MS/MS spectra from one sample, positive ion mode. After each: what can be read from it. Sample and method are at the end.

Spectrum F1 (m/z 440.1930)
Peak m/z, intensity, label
91.055, 2.7, 
97.028, 4.5, C5H5O2+
119.049, 10.9, C8H7O+
147.044, 100.0, C9H7O2+
165.055, 2.7, 
309.097, 15.9, C15H17O7+ (loss of C6H13NO2)
Annotation: Tentative composition C21H30NO9+. This ion alone may not settle the call. (p = 0.58). tR 4.4 min.

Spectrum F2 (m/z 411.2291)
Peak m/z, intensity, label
74.990, 2.1, 
79.054, 2.5, 
107.049, 10.0, C7H7O+
108.081, 4.1, C7H10N+
120.081, 3.9, 
138.092, 12.3, C8H12NO+
144.831, 2.1, 
162.092, 3.2, 
168.103, 2.6, 
180.102, 100.0, C10H14NO2+
201.247, 2.9, 
274.144, 12.5, C16H20NO3+ (loss of C8H11NO)
305.186, 8.7, C17H25N2O3+ (loss of C7H6O)
321.146, 2.3, 
408.392, 2.8, 
411.228, 5.2, C24H31N2O4+ precursor
Annotation: C24H31N2O4+; most likely C24H30N2O4 as [M+H]+. No structure assigned. (p = 0.89). tR 4.4 min.

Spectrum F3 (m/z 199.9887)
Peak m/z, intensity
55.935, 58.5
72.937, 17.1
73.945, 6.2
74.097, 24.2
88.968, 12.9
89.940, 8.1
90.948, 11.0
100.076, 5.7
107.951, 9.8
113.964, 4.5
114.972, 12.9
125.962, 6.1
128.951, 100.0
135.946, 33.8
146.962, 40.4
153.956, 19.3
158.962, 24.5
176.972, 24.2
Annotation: Reads as inorganic or metal-containing ion. (p = 0.80). tR 4.4 min.

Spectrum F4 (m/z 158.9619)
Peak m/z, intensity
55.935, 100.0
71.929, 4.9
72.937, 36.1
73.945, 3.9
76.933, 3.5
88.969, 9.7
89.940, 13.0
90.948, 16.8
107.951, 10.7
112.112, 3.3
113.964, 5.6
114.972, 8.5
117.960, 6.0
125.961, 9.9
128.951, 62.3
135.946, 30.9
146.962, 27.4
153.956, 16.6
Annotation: Reads as inorganic or metal-containing ion. (p = 0.80). tR 4.5 min.

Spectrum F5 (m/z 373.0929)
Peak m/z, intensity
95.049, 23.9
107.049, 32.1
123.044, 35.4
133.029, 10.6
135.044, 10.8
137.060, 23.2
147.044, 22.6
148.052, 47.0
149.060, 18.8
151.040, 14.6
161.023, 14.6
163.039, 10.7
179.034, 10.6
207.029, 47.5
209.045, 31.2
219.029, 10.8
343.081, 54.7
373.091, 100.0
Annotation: Losses from the precursor: CH2O to 343.081. No confident formula. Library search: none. tR 4.6 min.

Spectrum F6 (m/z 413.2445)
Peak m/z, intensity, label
83.086, 8.5, C6H11+
97.028, 16.1, C5H5O2+
107.049, 44.6, C7H7O+
108.081, 5.7, C7H10N+
122.097, 90.9, C8H12N+
125.024, 27.7, C6H5O3+
136.112, 6.8, C9H14N+
153.019, 11.5, C7H5O4+
164.107, 15.0, C10H14NO+
165.018, 9.7, C8H5O4+
182.118, 100.0, C10H16NO2+
242.060, 5.9, 
243.066, 6.4, C14H11O4+ (loss of C10H22N2)
247.181, 27.1, C15H23N2O+ (loss of C9H10O3)
271.059, 9.8, 
277.034, 10.3, 
307.202, 88.2, C17H27N2O3+ (loss of C7H6O)
413.244, 22.0, C24H33N2O4+ precursor
Annotation: Tentative composition C24H33N2O4+. (p = 0.65). tR 4.6 min.

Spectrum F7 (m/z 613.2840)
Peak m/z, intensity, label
79.054, 10.1, C6H7+
119.086, 10.6, C9H11+
126.022, 66.5, C2H8NO3S+
133.101, 9.7, C10H13+
157.102, 14.5, C12H13+
183.118, 14.5, C14H15+
185.133, 11.2, C14H17+
199.148, 15.3, C15H19+
208.064, 13.6, C7H14NO4S+
209.133, 22.0, 
213.164, 14.8, C16H21+
227.143, 15.4, C16H19O+
319.243, 20.0, 
337.252, 29.5, 
462.267, 100.0, 
480.277, 59.6, 
498.290, 50.5, C23H48NO6S2+ (loss of C3HNO4)
516.297, 13.9, C26H46NO7S+ (loss of H3NO3S)
Annotation: Tentatively 3-Sulfocholyltaurine, CC(CCC(=O)NCCS(=O)(=O)O)C1CCC2C3C(O)CC4CC(OS(=O)(=O)O)CCC4(C)C3CC(O)C12C or a related isomer (C26H45NO10S2, [M+NH4]+). Likely class: Steroids and steroid derivatives. (p = 0.52). tR 4.6 min.
Structure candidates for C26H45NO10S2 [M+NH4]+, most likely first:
3-Sulfocholyltaurine, CC(CCC(=O)NCCS(=O)(=O)O)C1CCC2C3C(O)CC4CC(OS(=O)(=O)O)CCC4(C)C3CC(O)C12C, p=0.26
CC(CCC(=O)NCCS(=O)(=O)O)C1CCC2C3C(OS(=O)(=O)O)CC4CC(O)CCC4(C)C3CC(O)C12C, p=0.16
other, p=0.58

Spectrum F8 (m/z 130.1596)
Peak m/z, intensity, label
57.070, 8.5, C4H9+ (loss of C4H11N)
71.929, 2.2, 
72.937, 2.0, 
74.024, 12.3, 
74.097, 10.3, C4H12N+ (loss of C4H8)
77.999, 3.8, 
84.045, 1.7, 
84.081, 4.7, 
85.065, 2.3, 
87.004, 8.3, 
88.112, 47.7, C5H14N+ (loss of C3H6)
89.940, 2.6, 
107.951, 2.7, 
120.090, 1.6, 
121.035, 1.9, 
121.155, 1.7, 
130.159, 100.0, C8H20N+ precursor
Annotation: Composition C8H20N+; not identified further. Likely class: Organonitrogen compounds. This scan alone may not settle the call. (p = 0.98). tR 4.6 min.

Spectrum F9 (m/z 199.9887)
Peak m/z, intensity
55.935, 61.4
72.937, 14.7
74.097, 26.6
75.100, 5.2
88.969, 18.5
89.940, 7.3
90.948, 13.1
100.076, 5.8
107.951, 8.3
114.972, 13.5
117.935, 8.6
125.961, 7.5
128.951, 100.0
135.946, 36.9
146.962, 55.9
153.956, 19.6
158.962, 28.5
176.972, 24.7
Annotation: Reads as inorganic or metal-containing ion. (p = 0.80). tR 4.6 min.

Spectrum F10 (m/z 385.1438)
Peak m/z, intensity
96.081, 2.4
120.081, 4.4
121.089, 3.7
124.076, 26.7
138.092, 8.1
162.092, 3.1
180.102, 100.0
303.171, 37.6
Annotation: Ranked ion formulas (unconfirmed): C20H22ClN4O2+ 0.20; C17H25N2O6S+ 0.18. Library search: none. tR 4.6 min.

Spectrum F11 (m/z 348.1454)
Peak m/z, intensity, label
60.009, 4.9, 
81.070, 10.0, C6H9+
93.070, 6.8, C7H9+
95.086, 9.2, C7H11+
107.050, 7.1, C7H7O+
107.086, 7.1, C8H11+
107.966, 5.0, 
111.080, 4.6, C7H11O+
123.081, 6.1, C8H11O+
136.062, 15.8, 
169.086, 7.1, C9H13O3+ (loss of C9H9NO3)
187.182, 5.7, 
221.097, 14.4, C16H13O+ (loss of C2H9NO5)
225.091, 15.0, C15H13O2+ (loss of C3H9NO4)
249.091, 17.7, C17H13O2+ (loss of CH9NO4)
267.102, 48.1, C17H15O3+ (loss of CH7NO3)
295.097, 100.0, C18H15O4+ (loss of 2 H2O + NH3)
313.107, 19.5, C18H17O5+ (loss of H2O + NH3)
Annotation: C18H22NO6+; most likely C18H18O6 as [M+NH4]+. No structure assigned. This scan alone may not settle the call. (p = 0.84). tR 4.6 min.
Structure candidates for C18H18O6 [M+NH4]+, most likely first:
2,2-bis[(2-hydroxyphenyl)methyl]butanedioic acid, O=C(O)CC(Cc1ccccc1O)(Cc1ccccc1O)C(=O)O, p=0.05
2,2-bis(3-hydroxyphenyl)hexanedioic acid, O=C(O)CCCC(C(=O)O)(c1cccc(O)c1)c1cccc(O)c1, p=0.05
O=C(O)CCc1ccc(O)c(-c2cc(CCC(=O)O)ccc2O)c1, p=0.03
other, p=0.87

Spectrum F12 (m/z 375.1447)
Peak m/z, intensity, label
79.054, 11.0, C6H7+
91.054, 69.6, C7H7+
105.034, 16.2, C7H5O+
107.049, 15.3, C7H7O+
109.065, 19.5, C7H9O+
119.049, 100.0, C8H7O+
123.080, 12.2, C8H11O+
124.052, 10.2, 
137.060, 31.0, C8H9O2+
147.045, 28.3, C9H7O2+
151.039, 83.1, C8H7O3+
151.076, 55.9, C9H11O2+
161.060, 16.1, C10H9O2+
178.063, 26.6, 
179.070, 48.9, C10H11O3+ (loss of C10H12O4)
195.066, 10.3, C10H11O4+ (loss of C10H12O3)
196.074, 19.6, 
205.086, 10.4, C12H13O3+ (loss of C8H10O4)
Annotation: C20H23O7+; most likely C20H22O7 as [M+H]+. No structure assigned. (p = 0.88). tR 4.6 min.

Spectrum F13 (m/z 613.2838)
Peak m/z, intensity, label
81.070, 10.5, C6H9+
93.070, 10.8, C7H9+
119.086, 10.7, C9H11+
126.022, 81.3, C2H8NO3S+
133.101, 11.7, C10H13+
157.101, 13.1, C12H13+
159.117, 15.9, C12H15+
208.064, 15.4, C7H14NO4S+
209.133, 21.9, 
213.164, 12.1, C16H21+
227.143, 15.4, C16H19O+
227.179, 11.9, C17H23+
319.243, 21.3, 
337.253, 45.2, 
462.268, 100.0, 
480.277, 81.4, 
498.289, 56.2, C23H48NO6S2+ (loss of C3HNO4)
516.299, 22.8, C26H46NO7S+ (loss of H3NO3S)
Annotation: Tentatively 3-Sulfocholyltaurine, CC(CCC(=O)NCCS(=O)(=O)O)C1CCC2C3C(O)CC4CC(OS(=O)(=O)O)CCC4(C)C3CC(O)C12C or a related isomer (C26H45NO10S2, [M+NH4]+). (p = 0.52). tR 4.6 min.
Structure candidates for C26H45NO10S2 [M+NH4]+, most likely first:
3-Sulfocholyltaurine, CC(CCC(=O)NCCS(=O)(=O)O)C1CCC2C3C(O)CC4CC(OS(=O)(=O)O)CCC4(C)C3CC(O)C12C, p=0.26
CC(CCC(=O)NCCS(=O)(=O)O)C1CCC2C3C(OS(=O)(=O)O)CC4CC(O)CCC4(C)C3CC(O)C12C, p=0.16
other, p=0.58

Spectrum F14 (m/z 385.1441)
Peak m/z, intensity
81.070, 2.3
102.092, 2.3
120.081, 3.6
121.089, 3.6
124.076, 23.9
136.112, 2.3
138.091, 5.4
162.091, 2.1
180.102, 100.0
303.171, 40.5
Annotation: Ranked ion formulas (unconfirmed): C17H25N2O6S+ 0.21. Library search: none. tR 4.7 min.

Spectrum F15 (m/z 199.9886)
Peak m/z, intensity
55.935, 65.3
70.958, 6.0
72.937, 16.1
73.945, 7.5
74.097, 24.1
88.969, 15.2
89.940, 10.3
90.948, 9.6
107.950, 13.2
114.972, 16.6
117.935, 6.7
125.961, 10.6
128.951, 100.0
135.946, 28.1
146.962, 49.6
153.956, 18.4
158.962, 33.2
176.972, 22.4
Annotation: Reads as inorganic or metal-containing ion. (p = 0.80). tR 4.7 min.

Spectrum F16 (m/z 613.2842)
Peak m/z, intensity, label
93.070, 9.2, C7H9+
107.086, 10.6, C8H11+
126.022, 77.3, C2H8NO3S+
145.101, 14.8, C11H13+
157.101, 9.6, C12H13+
159.117, 18.6, C12H15+
185.133, 7.9, C14H17+
199.149, 10.6, C15H19+
208.064, 11.7, C7H14NO4S+
209.132, 22.8, 
227.143, 14.3, C16H19O+
227.180, 7.6, C17H23+
319.241, 21.1, 
337.253, 43.6, 
462.268, 100.0, 
480.279, 53.0, 
498.288, 41.6, C23H48NO6S2+ (loss of C3HNO4)
516.298, 14.8, C26H46NO7S+ (loss of H3NO3S)
Annotation: Tentatively 3-Sulfocholyltaurine, CC(CCC(=O)NCCS(=O)(=O)O)C1CCC2C3C(O)CC4CC(OS(=O)(=O)O)CCC4(C)C3CC(O)C12C or a related isomer (C26H45NO10S2, [M+NH4]+). Likely class: Steroids and steroid derivatives. (p = 0.52). tR 4.7 min.
Structure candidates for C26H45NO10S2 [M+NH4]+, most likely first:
3-Sulfocholyltaurine, CC(CCC(=O)NCCS(=O)(=O)O)C1CCC2C3C(O)CC4CC(OS(=O)(=O)O)CCC4(C)C3CC(O)C12C, p=0.26
CC(CCC(=O)NCCS(=O)(=O)O)C1CCC2C3C(OS(=O)(=O)O)CC4CC(O)CCC4(C)C3CC(O)C12C, p=0.16
other, p=0.58

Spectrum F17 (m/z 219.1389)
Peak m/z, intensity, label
55.055, 4.5, C4H7+ (loss of C10H12O2)
73.927, 4.7, 
77.954, 5.5, 
80.975, 6.0, 
107.049, 8.9, C7H7O+ (loss of C7H12O)
121.065, 18.7, C8H9O+ (loss of C6H10O)
122.084, 5.7, 
131.086, 6.1, C10H11+ (loss of C4H8O2)
135.045, 8.3, C8H7O2+ (loss of C6H12)
135.080, 8.7, C9H11O+ (loss of C5H8O)
149.060, 19.8, C9H9O2+ (loss of C5H10)
163.076, 17.3, C10H11O2+ (loss of C4H8)
164.084, 36.9, 
175.149, 6.9, C13H19+ (loss of CO2)
177.091, 100.0, C11H13O2+ (loss of C3H6)
191.107, 9.4, C12H15O2+ (loss of C2H4)
203.143, 9.6, 
219.139, 75.0, C14H19O2+ precursor
Annotation: Composition C14H19O2+; not identified further. This scan alone may not settle the call. (p = 0.95). tR 4.7 min.
Structure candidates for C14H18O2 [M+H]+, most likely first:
2,2,7,7-tetramethyl-3,6-dihydrofuro[3,2-g][1]benzofuran, CC1(C)Cc2ccc3c(c2O1)OC(C)(C)C3, p=0.10
3,8-dimethyl-2,3,4,7,8,9-hexahydropyrano[2,3-g]chromene, CC1COc2cc3c(cc2C1)OCC(C)C3, p=0.04
2,2-dimethyl-7-(2-methylprop-2-enoxy)-3H-1-benzofuran, C=C(C)COc1cccc2c1OC(C)(C)C2, p=0.03
other, p=0.83

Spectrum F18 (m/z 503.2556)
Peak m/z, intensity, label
94.065, 2.3, 
107.049, 22.6, C7H7O+
138.092, 22.9, C8H12NO+
154.087, 5.6, C8H12NO2+
200.107, 3.7, 
212.108, 4.2, C14H14NO+
254.118, 6.8, C16H16NO2+
257.105, 2.6, 
260.128, 5.7, C15H18NO3+
272.128, 100.0, C16H18NO3+
366.170, 19.2, C22H24NO4+ (loss of C8H11NO)
397.213, 3.6, 
503.255, 10.6, C30H35N2O5+ precursor
Annotation: Tentative composition C30H35N2O5+. (p = 0.64). tR 4.7 min.

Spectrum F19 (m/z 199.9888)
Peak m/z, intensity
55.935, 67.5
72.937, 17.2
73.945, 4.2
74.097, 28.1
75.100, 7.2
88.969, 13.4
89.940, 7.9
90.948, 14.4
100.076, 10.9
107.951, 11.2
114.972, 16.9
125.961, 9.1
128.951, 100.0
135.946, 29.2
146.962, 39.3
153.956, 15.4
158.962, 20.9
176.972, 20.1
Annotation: Reads as inorganic or metal-containing ion. (p = 0.80). tR 4.8 min.

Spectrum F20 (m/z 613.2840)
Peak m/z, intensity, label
95.086, 12.2, C7H11+
119.086, 12.9, C9H11+
126.022, 69.2, C2H8NO3S+
143.086, 10.5, C11H11+
157.102, 13.5, C12H13+
159.117, 13.1, C12H15+
171.117, 10.1, C13H15+
185.133, 13.9, C14H17+
199.149, 16.9, C15H19+
208.064, 11.7, C7H14NO4S+
209.133, 25.0, 
227.143, 16.1, C16H19O+
319.243, 18.7, 
337.253, 30.7, 
462.268, 100.0, 
480.279, 59.2, 
498.289, 45.4, C23H48NO6S2+ (loss of C3HNO4)
516.299, 16.1, C26H46NO7S+ (loss of H3NO3S)
Annotation: Tentatively 3-Sulfocholyltaurine, CC(CCC(=O)NCCS(=O)(=O)O)C1CCC2C3C(O)CC4CC(OS(=O)(=O)O)CCC4(C)C3CC(O)C12C or a related isomer (C26H45NO10S2, [M+NH4]+). Likely class: Steroids and steroid derivatives. (p = 0.52). tR 4.8 min.
Structure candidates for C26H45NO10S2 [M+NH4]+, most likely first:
3-Sulfocholyltaurine, CC(CCC(=O)NCCS(=O)(=O)O)C1CCC2C3C(O)CC4CC(OS(=O)(=O)O)CCC4(C)C3CC(O)C12C, p=0.26
CC(CCC(=O)NCCS(=O)(=O)O)C1CCC2C3C(OS(=O)(=O)O)CC4CC(O)CCC4(C)C3CC(O)C12C, p=0.16
other, p=0.58

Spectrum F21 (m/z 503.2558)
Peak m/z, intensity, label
94.065, 3.7, 
107.049, 29.5, C7H7O+
120.081, 2.5, 
136.076, 2.2, 
138.092, 31.1, C8H12NO+
154.087, 8.6, C8H12NO2+
166.087, 2.1, 
200.107, 4.6, C13H14NO+
212.107, 5.1, C14H14NO+
254.118, 6.6, C16H16NO2+
257.104, 2.1, 
260.129, 8.1, C15H18NO3+
272.128, 100.0, C16H18NO3+
366.170, 28.6, C22H24NO4+ (loss of C8H11NO)
397.213, 3.4, 
503.255, 14.1, C30H35N2O5+ precursor
Annotation: Tentative composition C30H35N2O5+. (p = 0.64). tR 4.8 min.

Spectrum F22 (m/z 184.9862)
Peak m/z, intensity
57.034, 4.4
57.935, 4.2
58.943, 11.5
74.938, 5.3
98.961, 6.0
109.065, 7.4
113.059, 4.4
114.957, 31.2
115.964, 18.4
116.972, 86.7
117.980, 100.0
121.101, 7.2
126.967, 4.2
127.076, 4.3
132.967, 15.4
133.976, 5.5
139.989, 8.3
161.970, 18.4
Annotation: Reads as inorganic or metal-containing ion. (p = 0.80). tR 4.8 min.

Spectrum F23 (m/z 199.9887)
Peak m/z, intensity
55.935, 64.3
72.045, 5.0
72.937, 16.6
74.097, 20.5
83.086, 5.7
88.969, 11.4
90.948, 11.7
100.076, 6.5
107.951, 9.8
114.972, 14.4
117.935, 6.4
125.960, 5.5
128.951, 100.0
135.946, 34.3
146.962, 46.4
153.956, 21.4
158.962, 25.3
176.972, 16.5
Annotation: Reads as inorganic or metal-containing ion. (p = 0.80). tR 4.8 min.

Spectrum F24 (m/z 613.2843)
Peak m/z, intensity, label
107.086, 12.9, C8H11+
119.086, 11.2, C9H11+
126.022, 91.7, C2H8NO3S+
133.101, 13.9, C10H13+
145.102, 15.3, C11H13+
157.102, 16.5, C12H13+
159.117, 15.9, C12H15+
199.149, 13.5, C15H19+
208.064, 13.2, C7H14NO4S+
209.133, 30.2, 
213.164, 11.7, C16H21+
227.144, 15.2, C16H19O+
319.243, 20.6, 
337.253, 35.1, 
462.268, 100.0, 
480.278, 59.9, 
498.289, 46.1, C23H48NO6S2+ (loss of C3HNO4)
516.301, 18.8, C26H46NO7S+ (loss of H3NO3S)
Annotation: Tentatively 3-Sulfocholyltaurine, CC(CCC(=O)NCCS(=O)(=O)O)C1CCC2C3C(O)CC4CC(OS(=O)(=O)O)CCC4(C)C3CC(O)C12C or a related isomer (C26H45NO10S2, [M+NH4]+). Likely class: Steroids and steroid derivatives. (p = 0.52). tR 4.8 min.
Structure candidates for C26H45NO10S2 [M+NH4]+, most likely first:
3-Sulfocholyltaurine, CC(CCC(=O)NCCS(=O)(=O)O)C1CCC2C3C(O)CC4CC(OS(=O)(=O)O)CCC4(C)C3CC(O)C12C, p=0.26
CC(CCC(=O)NCCS(=O)(=O)O)C1CCC2C3C(OS(=O)(=O)O)CC4CC(O)CCC4(C)C3CC(O)C12C, p=0.16
other, p=0.58

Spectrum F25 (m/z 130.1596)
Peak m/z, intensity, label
57.070, 8.7, C4H9+ (loss of C4H11N)
71.930, 2.1, 
74.024, 12.8, 
74.097, 8.6, C4H12N+ (loss of C4H8)
77.999, 3.7, 
84.045, 2.5, 
84.081, 4.9, 
85.065, 3.3, 
86.097, 1.6, 
87.004, 11.7, 
88.112, 56.2, C5H14N+ (loss of C3H6)
89.940, 3.4, 
107.951, 2.7, 
113.964, 2.3, 
130.159, 100.0, C8H20N+ precursor
Annotation: Composition C8H20N+; not identified further. This scan alone may not settle the call. (p = 0.98). tR 4.9 min.

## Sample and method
Source: Mus musculus
Instrument: Q Exactive
Study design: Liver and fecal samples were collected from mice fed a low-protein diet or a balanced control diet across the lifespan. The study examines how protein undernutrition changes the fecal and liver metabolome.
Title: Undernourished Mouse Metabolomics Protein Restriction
